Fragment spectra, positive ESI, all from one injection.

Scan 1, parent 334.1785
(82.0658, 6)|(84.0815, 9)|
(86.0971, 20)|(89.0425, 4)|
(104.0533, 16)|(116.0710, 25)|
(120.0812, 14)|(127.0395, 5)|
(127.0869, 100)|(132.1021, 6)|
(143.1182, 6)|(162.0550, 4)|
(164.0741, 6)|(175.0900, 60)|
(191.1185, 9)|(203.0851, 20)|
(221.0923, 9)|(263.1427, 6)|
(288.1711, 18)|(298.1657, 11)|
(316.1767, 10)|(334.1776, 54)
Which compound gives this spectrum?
Fragments with one fitting formula: 143.1182 C7H15N2O+, 132.1021 C6H14NO2+, 127.0869 C6H11N2O+, 120.0812 C8H10N+, 116.0710 C5H10NO2+, 86.0971 C5H12N+, 84.0815 C5H10N+, 82.0658 C5H8N+. Commonly read as 86.0971 (leucine or isoleucine immonium), though other structures fit. Tentative formulas, best first: C14H28N3O4S+, score 0.18. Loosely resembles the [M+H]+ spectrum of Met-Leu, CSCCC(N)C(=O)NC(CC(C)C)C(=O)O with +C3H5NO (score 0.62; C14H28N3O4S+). RT 3.3 min.

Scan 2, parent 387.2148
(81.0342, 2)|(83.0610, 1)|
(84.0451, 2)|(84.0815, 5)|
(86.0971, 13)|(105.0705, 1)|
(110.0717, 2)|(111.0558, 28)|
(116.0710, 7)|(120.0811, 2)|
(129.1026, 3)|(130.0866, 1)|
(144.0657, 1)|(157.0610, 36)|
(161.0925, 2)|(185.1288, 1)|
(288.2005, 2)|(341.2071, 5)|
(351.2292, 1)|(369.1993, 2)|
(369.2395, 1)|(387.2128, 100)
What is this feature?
Tentative composition C18H31N2O7+. RT 3.3 min.
Fragment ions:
- 81.0342 = C5H5O+
- 84.0451 = C4H6NO+
- 84.0815 = C5H10N+
- 86.0971 = C5H12N+
- 111.0558 = C5H7N2O+
- 116.0710 = C5H10NO2+
- 120.0811 = C8H10N+
- 129.1026 = C6H13N2O+
- 157.0610 = C6H9N2O3+
- 161.0925 = C6H13N2O3+
- 341.2071 = C17H29N2O5+ (CH2O2 lost)
- 387.2128 = C18H31N2O7+ precursor

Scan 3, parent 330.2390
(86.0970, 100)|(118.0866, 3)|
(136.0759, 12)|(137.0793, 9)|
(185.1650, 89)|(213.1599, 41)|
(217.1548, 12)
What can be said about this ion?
[M+H]+ of C16H31N3O4; a weak lead is Ile-Val-Val, CCC(C)C(N)C(=O)NC(C(=O)NC(C(=O)O)C(C)C)C(C)C or something close to it. Likely class: Polypeptides. RT 3.3 min.
Candidates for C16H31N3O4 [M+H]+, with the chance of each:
- Ile-Val-Val, CCC(C)C(N)C(=O)NC(C(=O)NC(C(=O)O)C(C)C)C(C)C, p=0.22
- Leu-Val-Val, CC(C)CC(N)C(=O)NC(C(=O)NC(C(=O)O)C(C)C)C(C)C, p=0.19
- Val-Leu-Val, CC(C)CC(NC(=O)C(N)C(C)C)C(=O)NC(C(=O)O)C(C)C, p=0.03
- other, p=0.56
Fragment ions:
- 86.0970 = C5H12N+
- 136.0759 = C8H10NO+ (C8H22N2O3 lost)
- 185.1650 = C10H21N2O+ (C6H11NO3 lost)
- 213.1599 = C11H21N2O2+ (C5H11NO2 lost)
- 217.1548 = C10H21N2O3+ (C6H11NO lost)

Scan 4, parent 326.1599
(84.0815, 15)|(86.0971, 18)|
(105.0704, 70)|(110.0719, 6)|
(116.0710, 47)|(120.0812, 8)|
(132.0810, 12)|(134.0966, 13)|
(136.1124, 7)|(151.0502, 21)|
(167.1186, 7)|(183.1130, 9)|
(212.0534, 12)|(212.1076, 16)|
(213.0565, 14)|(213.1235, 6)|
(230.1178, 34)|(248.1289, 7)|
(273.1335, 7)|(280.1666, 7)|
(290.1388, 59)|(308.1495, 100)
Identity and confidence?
Tentative composition C16H24NO6+. This scan alone may not settle the call. RT 3.4 min.
Fragment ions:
- 84.0815 = C5H10N+
- 86.0971 = C5H12N+
- 105.0704 = C8H9+
- 116.0710 = C5H10NO2+
- 120.0812 = C8H10N+
- 132.0810 = C9H10N+ (C7H14O6 lost)
- 134.0966 = C9H12N+ (C7H12O6 lost)
- 136.1124 = C9H14N+ (C7H10O6 lost)
- 212.1076 = C14H14NO+ (C2H10O5 lost)
- 230.1178 = C14H16NO2+ (C2H8O4 lost)
- 248.1289 = C14H18NO3+ (C2H6O3 lost)
- 273.1335 = C13H21O6+ (C3H3N lost)
- 290.1388 = C16H20NO4+ (2 H2O lost)
- 308.1495 = C16H22NO5+ (H2O lost)

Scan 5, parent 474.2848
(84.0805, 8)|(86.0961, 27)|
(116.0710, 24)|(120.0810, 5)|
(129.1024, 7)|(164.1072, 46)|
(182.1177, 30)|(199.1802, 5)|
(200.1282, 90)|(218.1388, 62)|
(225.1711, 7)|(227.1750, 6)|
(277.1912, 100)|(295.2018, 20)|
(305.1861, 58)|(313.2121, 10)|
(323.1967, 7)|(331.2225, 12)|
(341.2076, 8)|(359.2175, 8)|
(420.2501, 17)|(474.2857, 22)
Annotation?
Fragments with one fitting formula: 164.1072 C10H14NO+, 129.1024 C6H13N2O+, 120.0810 C8H10N+, 116.0710 C5H10NO2+, 86.0961 C5H12N+, 84.0805 C5H10N+. Commonly read as 86.0961 (leucine or isoleucine immonium), though other structures fit. RT 3.4 min.

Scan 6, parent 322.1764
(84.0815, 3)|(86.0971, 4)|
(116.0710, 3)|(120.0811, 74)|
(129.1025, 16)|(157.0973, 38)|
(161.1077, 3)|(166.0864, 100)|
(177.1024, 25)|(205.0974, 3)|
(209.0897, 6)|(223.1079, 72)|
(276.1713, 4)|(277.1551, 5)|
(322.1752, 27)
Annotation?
[M+H]+ of C16H23N3O4; probably Val-Gly-Phe, CC(C)C(N)C(=O)NCC(=O)NC(Cc1ccccc1)C(=O)O or a near isomer. Likely class: Polypeptides. RT 3.4 min.
Candidates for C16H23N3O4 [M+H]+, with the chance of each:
- Val-Gly-Phe, CC(C)C(N)C(=O)NCC(=O)NC(Cc1ccccc1)C(=O)O, p=0.74
- other, p=0.26
Fragment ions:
- 86.0971 = C5H12N+
- 120.0811 = C8H10N+
- 129.1025 = C6H13N2O+ (C10H11NO3 lost)
- 157.0973 = C7H13N2O2+ (C9H11NO2 lost)
- 166.0864 = C9H12NO2+ (C7H12N2O2 lost)
- 177.1024 = C10H13N2O+ (C6H11NO3 lost)
- 223.1079 = C11H15N2O3+ (C5H9NO lost)
- 277.1551 = C15H21N2O3+ (CH3NO lost)
- 322.1752 = C16H24N3O4+ precursor

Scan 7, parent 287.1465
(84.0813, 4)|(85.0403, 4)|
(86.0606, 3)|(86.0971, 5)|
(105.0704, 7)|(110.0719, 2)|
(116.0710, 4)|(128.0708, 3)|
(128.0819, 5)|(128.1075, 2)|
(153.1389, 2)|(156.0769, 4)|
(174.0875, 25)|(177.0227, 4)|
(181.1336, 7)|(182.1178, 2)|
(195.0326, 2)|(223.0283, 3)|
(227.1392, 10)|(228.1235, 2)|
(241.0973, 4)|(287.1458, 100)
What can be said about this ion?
Fragments with one fitting formula: 174.0875 C6H12N3O3+, 156.0769 C6H10N3O2+, 153.1389 C9H17N2+, 128.1075 C7H14NO+, 128.0819 C5H10N3O+, 128.0708 C6H10NO2+, 116.0710 C5H10NO2+, 105.0704 C8H9+, 86.0971 C5H12N+, 86.0606 C4H8NO+, 85.0403 C3H5N2O+, 84.0813 C5H10N+. Commonly read as 86.0971 (leucine or isoleucine immonium), though other structures fit. RT 3.5 min.

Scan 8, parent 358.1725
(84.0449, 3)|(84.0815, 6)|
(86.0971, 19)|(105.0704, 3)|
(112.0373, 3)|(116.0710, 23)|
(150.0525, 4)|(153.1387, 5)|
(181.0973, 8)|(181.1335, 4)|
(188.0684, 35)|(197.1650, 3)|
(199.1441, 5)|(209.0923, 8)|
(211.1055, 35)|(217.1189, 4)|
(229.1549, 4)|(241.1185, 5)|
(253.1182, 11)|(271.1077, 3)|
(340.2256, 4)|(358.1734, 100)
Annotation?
Fragments with one fitting formula: 153.1387 C9H17N2+, 116.0710 C5H10NO2+, 105.0704 C8H9+, 86.0971 C5H12N+, 84.0815 C5H10N+, 84.0449 C4H6NO+. Commonly read as 86.0971 (leucine or isoleucine immonium), 84.0815 (lysine or pipecolate immonium), though other structures fit. RT 3.5 min.

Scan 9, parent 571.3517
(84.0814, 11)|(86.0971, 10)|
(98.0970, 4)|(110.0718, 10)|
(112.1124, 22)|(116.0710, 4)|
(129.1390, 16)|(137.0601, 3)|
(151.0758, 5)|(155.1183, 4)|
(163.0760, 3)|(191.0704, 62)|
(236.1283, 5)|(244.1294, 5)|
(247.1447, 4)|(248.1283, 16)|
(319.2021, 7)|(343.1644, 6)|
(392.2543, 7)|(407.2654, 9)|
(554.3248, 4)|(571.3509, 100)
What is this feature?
Fragments with one fitting formula: 155.1183 C8H15N2O+, 129.1390 C7H17N2+, 116.0710 C5H10NO2+, 112.1124 C7H14N+, 98.0970 C6H12N+, 86.0971 C5H12N+, 84.0814 C5H10N+. Commonly read as 86.0971 (leucine or isoleucine immonium), 84.0814 (lysine or pipecolate immonium), though other structures fit. Tentative formulas, best first: C28H51N4O6S+, score 0.12; C31H47N4O6+, score 0.10. RT 3.6 min.

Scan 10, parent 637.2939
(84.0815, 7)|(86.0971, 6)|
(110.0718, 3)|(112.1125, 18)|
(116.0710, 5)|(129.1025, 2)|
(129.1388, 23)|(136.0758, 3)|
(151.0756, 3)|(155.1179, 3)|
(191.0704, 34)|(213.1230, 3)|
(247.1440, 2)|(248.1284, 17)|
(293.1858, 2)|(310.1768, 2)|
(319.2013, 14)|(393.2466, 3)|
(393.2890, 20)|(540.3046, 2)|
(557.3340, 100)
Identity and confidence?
Fragments with one fitting formula: 129.1388 C7H17N2+, 112.1125 C7H14N+, 86.0971 C5H12N+, 84.0815 C5H10N+. RT 3.6 min.

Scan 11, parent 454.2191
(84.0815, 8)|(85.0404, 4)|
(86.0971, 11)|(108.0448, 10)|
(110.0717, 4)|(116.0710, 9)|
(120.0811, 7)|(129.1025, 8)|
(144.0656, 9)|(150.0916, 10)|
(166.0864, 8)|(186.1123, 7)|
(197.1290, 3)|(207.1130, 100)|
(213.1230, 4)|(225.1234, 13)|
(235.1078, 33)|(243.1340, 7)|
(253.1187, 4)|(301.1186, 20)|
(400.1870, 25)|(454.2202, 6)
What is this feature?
Mass differences fit 3 H2O to 400.1870. Fragments with one fitting formula: 150.0916 C9H12NO+, 144.0656 C6H10NO3+, 129.1025 C6H13N2O+, 120.0811 C8H10N+, 116.0710 C5H10NO2+, 108.0448 C6H6NO+, 86.0971 C5H12N+, 84.0815 C5H10N+. Tentative formulas, best first: C21H32N3O8+, score 0.36. RT 3.6 min.

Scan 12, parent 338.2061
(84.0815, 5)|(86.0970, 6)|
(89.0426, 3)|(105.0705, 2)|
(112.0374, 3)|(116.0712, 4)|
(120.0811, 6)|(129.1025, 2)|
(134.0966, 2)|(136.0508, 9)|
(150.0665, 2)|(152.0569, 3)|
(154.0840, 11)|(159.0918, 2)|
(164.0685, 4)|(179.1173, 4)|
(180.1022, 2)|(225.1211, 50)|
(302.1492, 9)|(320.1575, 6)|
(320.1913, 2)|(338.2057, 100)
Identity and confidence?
Fragments with one fitting formula: 120.0811 C8H10N+, 116.0712 C5H10NO2+, 86.0970 C5H12N+, 84.0815 C5H10N+. RT 3.6 min.

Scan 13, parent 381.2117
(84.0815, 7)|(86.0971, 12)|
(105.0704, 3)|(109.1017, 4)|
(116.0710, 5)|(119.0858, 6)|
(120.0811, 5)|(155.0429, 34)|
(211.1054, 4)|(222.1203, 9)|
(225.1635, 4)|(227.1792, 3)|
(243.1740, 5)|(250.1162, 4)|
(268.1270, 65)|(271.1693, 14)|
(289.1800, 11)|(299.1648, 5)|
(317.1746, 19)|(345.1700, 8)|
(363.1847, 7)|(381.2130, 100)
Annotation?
Tentative composition C16H30N4NaO5+. RT 3.6 min.
Fragment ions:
- 84.0815 = C5H10N+
- 86.0971 = C5H12N+
- 105.0704 = C8H9+
- 109.1017 = C8H13+
- 116.0710 = C5H10NO2+
- 119.0858 = C9H11+
- 120.0811 = C8H10N+
- 155.0429 = C4H8N2NaO3+
- 211.1054 = C8H16N2NaO3+ (C8H14N2O2 lost)
- 250.1162 = C10H17N3NaO3+ (C6H13NO2 lost)
- 268.1270 = C10H19N3NaO4+ (C6H11NO lost)
- 289.1800 = C16H23N3O2+•
- 381.2130 = C16H30N4NaO5+ precursor

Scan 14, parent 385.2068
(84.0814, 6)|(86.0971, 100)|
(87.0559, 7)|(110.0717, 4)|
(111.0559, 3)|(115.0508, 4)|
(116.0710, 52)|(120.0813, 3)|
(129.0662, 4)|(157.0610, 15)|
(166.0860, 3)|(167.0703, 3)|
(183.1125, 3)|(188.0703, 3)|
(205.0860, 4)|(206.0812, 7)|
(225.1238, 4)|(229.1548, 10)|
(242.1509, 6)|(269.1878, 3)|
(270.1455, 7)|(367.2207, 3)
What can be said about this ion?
Fragments with one fitting formula: 157.0610 C6H9N2O3+, 116.0710 C5H10NO2+, 87.0559 C3H7N2O+, 86.0971 C5H12N+, 84.0814 C5H10N+. Commonly read as 86.0971 (leucine or isoleucine immonium), though other structures fit. RT 3.6 min.

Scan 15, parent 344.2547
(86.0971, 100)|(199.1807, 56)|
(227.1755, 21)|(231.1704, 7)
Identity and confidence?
[M+H]+ of C17H33N3O4; a weak lead is Leu-Ile-Val, CCC(C)C(NC(=O)C(N)CC(C)C)C(=O)NC(C(=O)O)C(C)C or something close to it. RT 3.6 min.
Candidates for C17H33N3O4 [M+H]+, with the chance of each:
- Ile-Ile-Val, CCC(C)C(N)C(=O)NC(C(=O)NC(C(=O)O)C(C)C)C(C)CC, p=0.18
- Leu-Ile-Val, CCC(C)C(NC(=O)C(N)CC(C)C)C(=O)NC(C(=O)O)C(C)C, p=0.07
- Ile-Leu-Val, CCC(C)C(N)C(=O)NC(CC(C)C)C(=O)NC(C(=O)O)C(C)C, p=0.07
- Leu-Leu-Val, CC(C)CC(N)C(=O)NC(CC(C)C)C(=O)NC(C(=O)O)C(C)C, p=0.05
- other, p=0.63
Fragment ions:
- 86.0971 = C5H12N+
- 199.1807 = C11H23N2O+ (C6H11NO3 lost)
- 227.1755 = C12H23N2O2+ (C5H11NO2 lost)
- 231.1704 = C11H23N2O3+ (C6H11NO lost)

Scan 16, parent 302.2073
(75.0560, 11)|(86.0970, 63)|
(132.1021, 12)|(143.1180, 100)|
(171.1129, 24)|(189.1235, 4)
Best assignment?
[M+H]+ of C14H27N3O4; a weak lead is Gly-Leu-Ile, CCC(C)C(NC(=O)C(CC(C)C)NC(=O)CN)C(=O)O or something close to it. RT 3.7 min.
Candidates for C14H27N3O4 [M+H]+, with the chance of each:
- Gly-Ile-Ile, CCC(C)C(NC(=O)C(NC(=O)CN)C(C)CC)C(=O)O, p=0.17
- Gly-Leu-Ile, CCC(C)C(NC(=O)C(CC(C)C)NC(=O)CN)C(=O)O, p=0.05
- Gly-Ile-Leu, CCC(C)C(NC(=O)CN)C(=O)NC(CC(C)C)C(=O)O, p=0.04
- other, p=0.74
Fragment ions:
- 75.0560 = C2H7N2O+
- 86.0970 = C5H12N+
- 132.1021 = C6H14NO2+ (C8H14N2O2 lost)
- 143.1180 = C7H15N2O+ (C7H13NO3 lost)
- 171.1129 = C8H15N2O2+ (C6H13NO2 lost)

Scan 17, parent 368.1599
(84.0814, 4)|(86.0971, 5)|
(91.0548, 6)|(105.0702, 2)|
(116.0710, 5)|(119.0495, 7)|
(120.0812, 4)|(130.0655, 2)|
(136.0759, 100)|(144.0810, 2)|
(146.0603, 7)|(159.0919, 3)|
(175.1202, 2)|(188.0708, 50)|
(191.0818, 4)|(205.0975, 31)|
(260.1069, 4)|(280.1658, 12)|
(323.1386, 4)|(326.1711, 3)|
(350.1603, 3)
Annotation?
[M+H]+ of C20H21N3O4; probably YW dipeptide, NC(Cc1ccc(O)cc1)C(=O)NC(Cc1c[nH]c2ccccc12)C(=O)O or a near isomer. Likely class: Carboxylic acids and derivatives. RT 3.7 min.
Candidates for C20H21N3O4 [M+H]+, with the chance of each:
- YW dipeptide, NC(Cc1ccc(O)cc1)C(=O)NC(Cc1c[nH]c2ccccc12)C(=O)O, p=0.74
- other, p=0.26
Fragment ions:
- 86.0971 = C5H12N+
- 91.0548 = C7H7+
- 116.0710 = C5H10NO2+
- 119.0495 = C8H7O+
- 136.0759 = C8H10NO+
- 146.0603 = C9H8NO+
- 188.0708 = C11H10NO2+ (C9H12N2O2 lost)
- 205.0975 = C11H13N2O2+ (C9H9NO2 lost)

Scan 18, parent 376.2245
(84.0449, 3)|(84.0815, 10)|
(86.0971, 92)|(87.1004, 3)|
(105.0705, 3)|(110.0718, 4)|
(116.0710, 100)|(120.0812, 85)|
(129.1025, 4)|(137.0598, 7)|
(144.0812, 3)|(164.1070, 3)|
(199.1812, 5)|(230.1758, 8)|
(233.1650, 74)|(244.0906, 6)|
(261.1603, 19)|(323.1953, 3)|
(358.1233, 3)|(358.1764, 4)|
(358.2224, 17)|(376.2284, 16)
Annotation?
[M+H]+ of C20H29N3O4; a weak lead is Leu-Phe-Pro, CC(C)CC(N)C(=O)NC(Cc1ccccc1)C(=O)N1CCCC1C(=O)O or something close to it. RT 3.7 min.
Candidates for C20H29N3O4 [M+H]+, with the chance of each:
- Leu-Phe-Pro, CC(C)CC(N)C(=O)NC(Cc1ccccc1)C(=O)N1CCCC1C(=O)O, p=0.25
- Ile-Phe-Pro, CCC(C)C(N)C(=O)NC(Cc1ccccc1)C(=O)N1CCCC1C(=O)O, p=0.09
- Phe-Leu-Pro, CC(C)CC(NC(=O)C(N)Cc1ccccc1)C(=O)N1CCCC1C(=O)O, p=0.04
- Phe-Ile-Pro, CCC(C)C(NC(=O)C(N)Cc1ccccc1)C(=O)N1CCCC1C(=O)O, p=0.04
- other, p=0.58
Fragment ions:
- 84.0815 = C5H10N+
- 86.0971 = C5H12N+
- 110.0718 = C5H8N3+
- 116.0710 = C5H10NO2+
- 120.0812 = C8H10N+
- 129.1025 = C6H13N2O+
- 137.0598 = C8H9O2+
- 199.1812 = C11H23N2O+ (C9H7NO3 lost)
- 230.1758 = C12H24NO3+ (C8H6N2O lost)
- 233.1650 = C14H21N2O+ (C6H9NO3 lost)
- 261.1603 = C15H21N2O2+ (C5H9NO2 lost)
- 376.2284 = C20H30N3O4+ precursor

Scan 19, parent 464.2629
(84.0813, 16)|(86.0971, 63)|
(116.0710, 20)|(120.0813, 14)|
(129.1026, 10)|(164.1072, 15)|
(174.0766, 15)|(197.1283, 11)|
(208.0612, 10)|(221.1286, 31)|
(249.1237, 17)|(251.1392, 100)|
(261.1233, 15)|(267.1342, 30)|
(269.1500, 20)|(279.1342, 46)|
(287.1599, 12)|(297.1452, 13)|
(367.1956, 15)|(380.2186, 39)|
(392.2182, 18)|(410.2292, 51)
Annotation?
Fragments with one fitting formula: 164.1072 C10H14NO+, 129.1026 C6H13N2O+, 120.0813 C8H10N+, 116.0710 C5H10NO2+, 86.0971 C5H12N+, 84.0813 C5H10N+. Commonly read as 86.0971 (leucine or isoleucine immonium), 84.0813 (lysine or pipecolate immonium), though other structures fit. RT 3.7 min.

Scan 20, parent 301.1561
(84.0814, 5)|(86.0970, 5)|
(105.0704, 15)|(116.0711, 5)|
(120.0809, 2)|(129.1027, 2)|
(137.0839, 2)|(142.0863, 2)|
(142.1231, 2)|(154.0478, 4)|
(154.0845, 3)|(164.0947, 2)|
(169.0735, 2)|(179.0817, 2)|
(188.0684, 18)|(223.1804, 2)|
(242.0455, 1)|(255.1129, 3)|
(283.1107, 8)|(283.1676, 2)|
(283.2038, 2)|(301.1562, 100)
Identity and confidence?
Tentative composition C17H21N2O3+. This scan alone may not settle the call. RT 3.7 min.
Fragment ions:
- 84.0814 = C5H10N+
- 86.0970 = C5H12N+
- 105.0704 = C8H9+ (C9H12N2O3 lost)
- 116.0711 = C5H10NO2+ (C12H11NO lost)
- 120.0809 = C8H10N+ (C9H11NO3 lost)
- 129.1027 = C6H13N2O+ (C11H8O2 lost)
- 137.0839 = C8H11NO+•
- 142.0863 = C7H12NO2+ (C10H9NO lost)
- 142.1231 = C8H16NO+ (C9H5NO2 lost)
- 164.0947 = C9H12N2O+•
- 169.0735 = C8H11NO3+•
- 179.0817 = C9H11N2O2+ (C8H10O lost)
- 255.1129 = C15H15N2O2+ (C2H6O lost)
- 301.1562 = C17H21N2O3+ precursor

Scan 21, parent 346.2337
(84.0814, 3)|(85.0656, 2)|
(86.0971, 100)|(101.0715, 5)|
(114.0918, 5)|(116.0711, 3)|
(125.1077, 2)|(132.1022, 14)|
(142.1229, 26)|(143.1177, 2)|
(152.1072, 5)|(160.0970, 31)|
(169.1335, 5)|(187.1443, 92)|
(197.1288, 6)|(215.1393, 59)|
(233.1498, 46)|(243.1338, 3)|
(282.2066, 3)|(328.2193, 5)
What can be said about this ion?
[M+H]+ of C16H31N3O5; a weak lead is Thr-Leu-Ile, CCC(C)C(NC(=O)C(CC(C)C)NC(=O)C(N)C(C)O)C(=O)O or something close to it. Likely class: Polypeptides. RT 3.7 min.
Candidates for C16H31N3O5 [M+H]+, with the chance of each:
- Thr-Ile-Ile, CCC(C)C(NC(=O)C(NC(=O)C(N)C(C)O)C(C)CC)C(=O)O, p=0.13
- Thr-Ile-Leu, CCC(C)C(NC(=O)C(N)C(C)O)C(=O)NC(CC(C)C)C(=O)O, p=0.07
- Thr-Leu-Ile, CCC(C)C(NC(=O)C(CC(C)C)NC(=O)C(N)C(C)O)C(=O)O, p=0.05
- other, p=0.75
Fragment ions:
- 86.0971 = C5H12N+
- 101.0715 = C4H9N2O+
- 114.0918 = C6H12NO+
- 132.1022 = C6H14NO2+
- 142.1229 = C8H16NO+
- 152.1072 = C9H14NO+ (C7H18N2O4 lost)
- 160.0970 = C7H14NO3+ (C9H18N2O2 lost)
- 169.1335 = C9H17N2O+ (C7H15NO4 lost)
- 187.1443 = C9H19N2O2+ (C7H13NO3 lost)
- 197.1288 = C10H17N2O2+ (C6H15NO3 lost)
- 215.1393 = C10H19N2O3+ (C6H13NO2 lost)
- 233.1498 = C10H21N2O4+ (C6H11NO lost)

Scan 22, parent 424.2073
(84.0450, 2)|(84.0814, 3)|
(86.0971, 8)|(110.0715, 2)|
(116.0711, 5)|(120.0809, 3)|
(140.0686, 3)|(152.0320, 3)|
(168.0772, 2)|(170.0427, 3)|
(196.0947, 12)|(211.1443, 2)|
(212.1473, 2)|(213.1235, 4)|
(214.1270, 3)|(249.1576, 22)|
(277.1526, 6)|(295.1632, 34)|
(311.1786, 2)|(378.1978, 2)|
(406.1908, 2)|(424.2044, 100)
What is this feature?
Fragments with one fitting formula: 120.0809 C8H10N+, 116.0711 C5H10NO2+, 86.0971 C5H12N+, 84.0814 C5H10N+, 84.0450 C4H6NO+. Commonly read as 86.0971 (leucine or isoleucine immonium), though other structures fit. RT 3.7 min.

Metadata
Sample origin: Mus musculus
Mass spectrometer: Q Exactive
Preparation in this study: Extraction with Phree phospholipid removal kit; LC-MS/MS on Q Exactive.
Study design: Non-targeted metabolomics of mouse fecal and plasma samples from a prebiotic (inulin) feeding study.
Treatment: inulin prebiotic
Material: feces
Extract: Phree phospholipid removal kit
Project: Plasma and Fecal Samples
